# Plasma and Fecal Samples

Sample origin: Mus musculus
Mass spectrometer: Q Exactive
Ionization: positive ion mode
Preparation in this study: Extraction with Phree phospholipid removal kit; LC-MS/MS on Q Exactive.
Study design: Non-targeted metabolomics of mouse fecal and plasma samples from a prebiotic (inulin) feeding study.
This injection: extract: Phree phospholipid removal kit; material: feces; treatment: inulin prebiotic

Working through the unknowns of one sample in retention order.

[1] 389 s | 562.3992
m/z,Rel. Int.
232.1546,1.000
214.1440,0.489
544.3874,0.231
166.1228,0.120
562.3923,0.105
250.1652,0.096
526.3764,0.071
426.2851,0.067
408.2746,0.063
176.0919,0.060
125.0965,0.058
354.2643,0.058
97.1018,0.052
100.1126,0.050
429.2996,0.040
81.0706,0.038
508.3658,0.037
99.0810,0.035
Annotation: Low-mass fragments fit 125.0965 C8H13O+, 97.1018 C7H13+.

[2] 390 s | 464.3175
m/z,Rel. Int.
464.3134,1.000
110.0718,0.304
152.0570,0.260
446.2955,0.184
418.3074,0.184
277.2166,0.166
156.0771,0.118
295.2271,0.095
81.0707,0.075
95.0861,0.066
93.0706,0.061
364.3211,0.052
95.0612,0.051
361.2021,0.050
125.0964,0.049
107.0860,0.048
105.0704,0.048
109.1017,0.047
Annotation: Low-mass fragments fit 156.0771 C6H10N3O2+, 125.0964 C8H13O+, 109.1017 C8H13+, 107.0860 C8H11+, 105.0704 C8H9+, 95.0861 C7H11+, 95.0612 C5H7N2+, 93.0706 C7H9+, 81.0707 C6H9+.

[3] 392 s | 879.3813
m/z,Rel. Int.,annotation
177.0549,1.000,C10H9O3+
351.0865,0.267,C20H15O6+
265.1549,0.234,C14H21N2O3+
325.1074,0.214,C19H17O5+
291.1341,0.171,C15H19N2O4+
145.0286,0.137,C9H5O2+
703.3342,0.129,C38H47N4O9+
439.1868,0.118,C24H27N2O6+
307.0967,0.108,C19H15O4+
293.0812,0.054,C18H13O4+
589.2557,0.050,C33H37N2O8+
323.0919,0.049,C19H15O5+
115.0870,0.047,C5H11N2O+
248.1284,0.046,C14H18NO3+
413.2069,0.042,C23H29N2O5+
615.2350,0.039,
308.0681,0.029,
89.1080,0.026,
Annotation: Likely formula C48H54N4O12 ([M+H]+, ion C48H55N4O12+). Estimated probability 0.88.

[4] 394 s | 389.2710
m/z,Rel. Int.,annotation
353.2479,1.000,C24H33O2+
371.2589,0.678,C24H35O3+
389.2709,0.341,C24H37O4+ (precursor)
335.2372,0.313,C24H31O+
230.1178,0.306,
227.1796,0.228,C17H23+
159.1170,0.201,C12H15+
157.1013,0.190,C12H13+
95.0861,0.150,C7H11+
88.0763,0.145,
260.2374,0.144,
145.1013,0.133,C11H13+
147.1170,0.122,C11H15+
81.0706,0.116,C6H9+
211.1485,0.114,C16H19+
107.0860,0.107,C8H11+
133.1014,0.106,C10H13+
171.1169,0.105,C13H15+
Annotation: Likely CC(CCC(=O)O)C1CCC2C3C(O)C(O)C4CC(O)CCC4(C)C3CC(O)C12C or a close isomer (C24H40O6, [M+H-2H2O]+). Estimated probability 0.81.
Possible structures (probability): 3beta,7alpha,12alpha-Trihydroxychol-5-en-24-oic Acid, CC(CCC(=O)O)C1CCC2C3C(O)C=C4CC(O)CCC4(C)C3CC(O)C12C as [M+H-H2O]+ (0.11); CC(CCC(=O)O)C1CCC2C3C(O)C(O)C4CC(O)CCC4(C)C3CC(O)C12C as [M+H-2H2O]+ (0.05); CC(CCC(=O)O)C1CCC2C3C(=O)C(O)C4CC(O)CCC4(C)C3CCC12C as [M+H-H2O]+ (0.04); something else (0.80)

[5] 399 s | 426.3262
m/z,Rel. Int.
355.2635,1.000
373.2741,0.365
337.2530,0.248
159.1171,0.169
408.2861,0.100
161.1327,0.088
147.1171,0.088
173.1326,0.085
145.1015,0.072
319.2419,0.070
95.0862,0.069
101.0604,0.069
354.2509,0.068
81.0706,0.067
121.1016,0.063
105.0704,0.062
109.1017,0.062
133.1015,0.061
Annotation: Low-mass fragments fit 173.1326 C13H17+, 161.1327 C12H17+, 159.1171 C12H15+, 147.1171 C11H15+, 145.1015 C11H13+, 133.1015 C10H13+, 121.1016 C9H13+, 109.1017 C8H13+, 105.0704 C8H9+, 101.0604 C5H9O2+, 95.0862 C7H11+, 81.0706 C6H9+.

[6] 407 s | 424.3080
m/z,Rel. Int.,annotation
353.2477,1.000,C24H33O2+
371.2582,0.441,C24H35O3+
335.2371,0.424,C24H31O+
389.2687,0.237,C24H37O4+
271.1694,0.203,
317.2266,0.174,
245.1537,0.127,
253.1589,0.121,
235.1483,0.117,
227.1436,0.073,C16H19O+
194.1179,0.063,C11H16NO2+
297.1853,0.061,
209.1329,0.060,C16H17+
243.1382,0.056,
95.0861,0.054,C7H11+
145.1013,0.053,C11H13+
307.2437,0.053,C23H31+
285.1849,0.048,
Annotation: Tentatively 7-Ketodeoxycholic acid, CC(CCC(=O)O)C1CCC2C3C(=O)CC4CC(O)CCC4(C)C3CC(O)C12C (C24H38O5, [M+NH4]+). Likely class: Steroids and steroid derivatives. Estimated probability 0.66.
Possible structures for C24H38O5 [M+NH4]+ (probability): 7-Ketodeoxycholic acid, CC(CCC(=O)O)C1CCC2C3C(=O)CC4CC(O)CCC4(C)C3CC(O)C12C (0.66); something else (0.34)

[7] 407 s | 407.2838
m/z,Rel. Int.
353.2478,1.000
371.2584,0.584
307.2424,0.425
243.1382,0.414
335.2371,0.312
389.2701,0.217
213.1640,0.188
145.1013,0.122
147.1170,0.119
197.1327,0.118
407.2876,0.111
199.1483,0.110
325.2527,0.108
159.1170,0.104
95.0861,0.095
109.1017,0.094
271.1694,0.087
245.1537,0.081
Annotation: Low-mass fragments fit 159.1170 C12H15+, 147.1170 C11H15+, 145.1013 C11H13+, 109.1017 C8H13+, 95.0861 C7H11+.

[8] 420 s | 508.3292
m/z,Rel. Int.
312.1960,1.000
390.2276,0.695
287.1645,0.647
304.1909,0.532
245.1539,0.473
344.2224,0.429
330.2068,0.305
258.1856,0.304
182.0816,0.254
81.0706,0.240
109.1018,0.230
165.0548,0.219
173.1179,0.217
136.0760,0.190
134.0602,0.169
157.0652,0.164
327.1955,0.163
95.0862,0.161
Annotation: Low-mass fragments fit 173.1179 C9H17O3+, 136.0760 C8H10NO+, 109.1018 C8H13+, 95.0862 C7H11+, 81.0706 C6H9+. Possible markers: 136.0760 (tyrosine immonium).

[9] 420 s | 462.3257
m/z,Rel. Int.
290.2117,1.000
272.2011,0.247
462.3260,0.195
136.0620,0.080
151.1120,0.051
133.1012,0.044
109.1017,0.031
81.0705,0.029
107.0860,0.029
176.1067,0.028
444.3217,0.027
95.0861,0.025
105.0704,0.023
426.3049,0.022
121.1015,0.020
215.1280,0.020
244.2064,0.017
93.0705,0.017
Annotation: Low-mass fragments fit 151.1120 C10H15O+, 136.0620 C5H6N5+.

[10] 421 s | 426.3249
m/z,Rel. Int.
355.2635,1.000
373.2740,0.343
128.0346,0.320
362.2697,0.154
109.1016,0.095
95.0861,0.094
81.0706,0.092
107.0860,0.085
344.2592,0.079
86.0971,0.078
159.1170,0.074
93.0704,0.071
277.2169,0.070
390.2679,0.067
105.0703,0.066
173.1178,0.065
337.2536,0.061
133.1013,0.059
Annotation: Low-mass fragments fit 173.1178 C9H17O3+, 159.1170 C12H15+, 133.1013 C10H13+, 128.0346 C5H6NO3+, 109.1016 C8H13+, 107.0860 C8H11+, 105.0703 C8H9+, 95.0861 C7H11+, 93.0704 C7H9+, 86.0971 C5H12N+, 81.0706 C6H9+.

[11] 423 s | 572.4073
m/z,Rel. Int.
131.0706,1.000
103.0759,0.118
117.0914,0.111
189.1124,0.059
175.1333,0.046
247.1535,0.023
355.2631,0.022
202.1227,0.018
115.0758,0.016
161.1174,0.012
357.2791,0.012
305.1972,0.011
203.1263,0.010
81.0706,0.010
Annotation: Ranked ion formulas (unconfirmed): C31H59NO6P+ (97% of fragment height); C33H54N3O5+ (97% of fragment height). The first would be C31H58NO6P as [M+H]+. Under C31H59NO6P+: peaks explained: 175.1333 C9H19O3+, 131.0706 C6H11O3+, 117.0914 C6H13O2+, 103.0759 C5H11O2+.

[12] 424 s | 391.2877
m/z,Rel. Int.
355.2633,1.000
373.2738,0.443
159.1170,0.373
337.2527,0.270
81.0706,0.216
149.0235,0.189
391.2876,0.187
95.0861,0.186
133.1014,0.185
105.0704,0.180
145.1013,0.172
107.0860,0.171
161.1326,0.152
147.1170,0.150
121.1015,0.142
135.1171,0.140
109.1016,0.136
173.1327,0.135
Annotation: Low-mass fragments fit 173.1327 C13H17+, 161.1326 C12H17+, 159.1170 C12H15+, 147.1170 C11H15+, 145.1013 C11H13+, 135.1171 C10H15+, 133.1014 C10H13+, 121.1015 C9H13+, 109.1016 C8H13+, 107.0860 C8H11+, 105.0704 C8H9+, 95.0861 C7H11+, 81.0706 C6H9+.

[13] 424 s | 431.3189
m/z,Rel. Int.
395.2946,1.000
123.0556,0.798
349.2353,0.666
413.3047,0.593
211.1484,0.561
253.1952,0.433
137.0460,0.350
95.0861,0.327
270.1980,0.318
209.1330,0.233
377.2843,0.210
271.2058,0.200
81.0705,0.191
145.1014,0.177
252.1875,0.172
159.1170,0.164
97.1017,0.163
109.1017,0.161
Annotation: Low-mass fragments fit 159.1170 C12H15+, 145.1014 C11H13+, 137.0460 C5H5N4O+, 123.0556 C6H7N2O+, 109.1017 C8H13+, 97.1017 C7H13+, 95.0861 C7H11+, 81.0705 C6H9+.

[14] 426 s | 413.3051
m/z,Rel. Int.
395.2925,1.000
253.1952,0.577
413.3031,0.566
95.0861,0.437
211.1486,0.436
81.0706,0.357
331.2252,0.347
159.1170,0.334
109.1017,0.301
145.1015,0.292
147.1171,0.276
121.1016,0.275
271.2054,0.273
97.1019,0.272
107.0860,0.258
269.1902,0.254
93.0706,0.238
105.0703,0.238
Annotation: Low-mass fragments fit 159.1170 C12H15+, 147.1171 C11H15+, 145.1015 C11H13+, 121.1016 C9H13+, 109.1017 C8H13+, 107.0860 C8H11+, 105.0703 C8H9+, 97.1019 C7H13+, 95.0861 C7H11+, 93.0706 C7H9+, 81.0706 C6H9+.

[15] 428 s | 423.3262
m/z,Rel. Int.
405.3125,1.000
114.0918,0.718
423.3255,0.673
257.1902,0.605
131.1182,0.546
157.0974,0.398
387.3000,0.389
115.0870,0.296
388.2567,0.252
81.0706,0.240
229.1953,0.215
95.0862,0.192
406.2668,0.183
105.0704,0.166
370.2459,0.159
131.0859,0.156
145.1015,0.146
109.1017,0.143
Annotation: Low-mass fragments fit 157.0974 C7H13N2O2+, 145.1015 C11H13+, 131.1182 C6H15N2O+, 131.0859 C10H11+, 115.0870 C5H11N2O+, 114.0918 C6H12NO+, 109.1017 C8H13+, 105.0704 C8H9+, 95.0862 C7H11+, 81.0706 C6H9+.

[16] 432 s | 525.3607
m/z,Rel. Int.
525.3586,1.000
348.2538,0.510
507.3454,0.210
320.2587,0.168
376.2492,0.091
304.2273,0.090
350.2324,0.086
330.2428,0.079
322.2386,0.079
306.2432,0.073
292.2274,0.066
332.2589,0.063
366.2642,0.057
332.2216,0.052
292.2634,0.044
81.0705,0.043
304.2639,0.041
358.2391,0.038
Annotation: Low-mass fragments fit 81.0705 C6H9+.

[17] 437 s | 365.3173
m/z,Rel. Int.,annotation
347.3060,1.000,C22H39N2O+
330.2793,0.832,C22H36NO+
267.2068,0.656,C15H27N2O2+
365.3177,0.463,C22H41N2O2+ (precursor)
204.1749,0.380,C14H22N+
138.1279,0.156,C9H16N+
217.1952,0.137,C16H25+
259.2059,0.121,
119.0859,0.116,C9H11+
105.0704,0.114,C8H9+
175.1484,0.110,C13H19+
347.2690,0.098,
93.0705,0.087,C7H9+
133.1015,0.086,C10H13+
91.0548,0.085,C7H7+
81.0706,0.079,C6H9+
84.0814,0.076,C5H10N+
126.0915,0.067,C7H12NO+
Annotation: Tentatively the lipid FA 18:3;O amide of putrescine (C22H40N2O2, [M+H]+). Estimated probability 0.67.

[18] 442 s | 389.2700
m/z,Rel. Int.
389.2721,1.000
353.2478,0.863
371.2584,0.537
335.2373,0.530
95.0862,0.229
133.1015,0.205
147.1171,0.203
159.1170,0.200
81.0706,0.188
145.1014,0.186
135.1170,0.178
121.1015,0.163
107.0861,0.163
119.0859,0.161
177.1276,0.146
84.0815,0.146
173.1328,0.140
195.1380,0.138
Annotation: Low-mass fragments fit 173.1328 C13H17+, 159.1170 C12H15+, 147.1171 C11H15+, 145.1014 C11H13+, 135.1170 C10H15+, 133.1015 C10H13+, 121.1015 C9H13+, 119.0859 C9H11+, 107.0861 C8H11+, 95.0862 C7H11+, 84.0815 C5H10N+, 81.0706 C6H9+. Possible markers: 84.0815 (lysine or pipecolate immonium).

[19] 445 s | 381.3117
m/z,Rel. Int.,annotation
363.3011,1.000,C22H39N2O2+
381.3119,0.939,C22H41N2O3+ (precursor)
346.2744,0.464,C22H36NO2+
126.0917,0.259,C7H12NO+
318.2798,0.124,C21H36NO+
95.0862,0.120,C7H11+
110.0970,0.105,C7H12N+
81.0706,0.096,C6H9+
109.1018,0.086,C8H13+
317.2950,0.080,C21H37N2+
143.1181,0.078,C7H15N2O+
159.1172,0.065,C12H15+
93.0706,0.061,C7H9+
121.1015,0.058,C9H13+
107.0862,0.055,C8H11+
119.0859,0.055,C9H11+
257.1903,0.054,
253.1048,0.051,
Annotation: Ion formula C22H41N2O3+; adduct and structure open. This scan alone may not settle the call. Estimated probability 0.92.

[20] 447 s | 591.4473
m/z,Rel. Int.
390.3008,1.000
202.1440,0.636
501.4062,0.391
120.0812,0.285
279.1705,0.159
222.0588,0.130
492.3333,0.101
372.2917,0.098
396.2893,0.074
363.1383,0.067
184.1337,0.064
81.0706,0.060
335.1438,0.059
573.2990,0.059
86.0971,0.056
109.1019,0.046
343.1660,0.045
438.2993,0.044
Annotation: Low-mass fragments fit 120.0812 C8H10N+, 86.0971 C5H12N+, 81.0706 C6H9+. Possible markers: 120.0812 (phenylalanine immonium).

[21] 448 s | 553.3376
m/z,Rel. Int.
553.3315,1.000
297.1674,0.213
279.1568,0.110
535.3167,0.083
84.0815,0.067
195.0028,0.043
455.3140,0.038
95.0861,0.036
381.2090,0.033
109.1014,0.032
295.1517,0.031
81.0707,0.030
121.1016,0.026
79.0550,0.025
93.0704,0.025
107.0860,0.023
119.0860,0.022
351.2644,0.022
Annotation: Low-mass fragments fit 121.1016 C9H13+, 119.0860 C9H11+, 109.1014 C8H13+, 107.0860 C8H11+, 95.0861 C7H11+, 93.0704 C7H9+, 84.0815 C5H10N+, 81.0707 C6H9+, 79.0550 C6H7+. Possible markers: 84.0815 (lysine or pipecolate immonium).

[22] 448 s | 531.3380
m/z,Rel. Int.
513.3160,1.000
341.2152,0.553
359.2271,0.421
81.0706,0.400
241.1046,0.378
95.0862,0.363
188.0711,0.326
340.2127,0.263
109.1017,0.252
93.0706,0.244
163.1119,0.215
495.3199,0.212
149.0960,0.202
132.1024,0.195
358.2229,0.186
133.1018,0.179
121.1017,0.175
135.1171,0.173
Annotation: Low-mass fragments fit 135.1171 C10H15+, 133.1018 C10H13+, 132.1024 C6H14NO2+, 121.1017 C9H13+, 109.1017 C8H13+, 95.0862 C7H11+, 93.0706 C7H9+, 81.0706 C6H9+.

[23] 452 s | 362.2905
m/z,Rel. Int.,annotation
173.1175,1.000,C9H17O3+
155.1068,0.825,C9H15O2+
187.1331,0.807,C10H19O3+
277.2163,0.683,C18H29O2+
109.1016,0.669,C8H13+
195.1382,0.430,C12H19O2+
125.0964,0.392,C8H13O+
203.1279,0.389,C10H19O4+
149.1326,0.317,C11H17+
81.0706,0.300,C6H9+
97.1017,0.238,C7H13+
309.2426,0.233,C19H33O3+
93.0705,0.229,C7H9+
107.0860,0.223,C8H11+
99.0810,0.207,C6H11O+
135.1170,0.201,C10H15+
95.0861,0.195,C7H11+
159.1170,0.162,C12H15+
Annotation: Likely formula C19H36O5 ([M+NH4]+, ion C19H40NO5+). Likely class: Fatty Acyls. Estimated probability 0.96.

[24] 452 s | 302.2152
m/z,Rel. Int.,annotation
165.1641,1.000,C12H21+
285.1886,0.551,C16H29O2S+
189.1641,0.411,C14H21+
95.0862,0.396,C7H11+
109.1017,0.369,C8H13+
81.0706,0.365,C6H9+
207.1747,0.218,C14H23O+
83.0862,0.179,C6H11+
198.2220,0.171,C13H28N+
133.1015,0.161,C10H13+
123.1171,0.123,C9H15+
97.1018,0.113,C7H13+
119.0860,0.111,C9H11+
107.0861,0.107,C8H11+
147.1171,0.096,C11H15+
163.1485,0.087,C12H19+
93.0705,0.073,C7H9+
121.1015,0.071,C9H13+
Annotation: Likely formula C16H31NO2S ([M+H]+, ion C16H32NO2S+). Estimated probability 0.70.

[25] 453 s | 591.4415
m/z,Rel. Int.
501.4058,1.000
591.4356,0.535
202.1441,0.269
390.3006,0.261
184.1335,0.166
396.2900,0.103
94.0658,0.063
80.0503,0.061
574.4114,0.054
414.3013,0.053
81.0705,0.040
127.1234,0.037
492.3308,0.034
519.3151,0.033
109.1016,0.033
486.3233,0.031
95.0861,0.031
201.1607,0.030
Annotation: Low-mass fragments fit 94.0658 C6H8N+, 80.0503 C5H6N+.
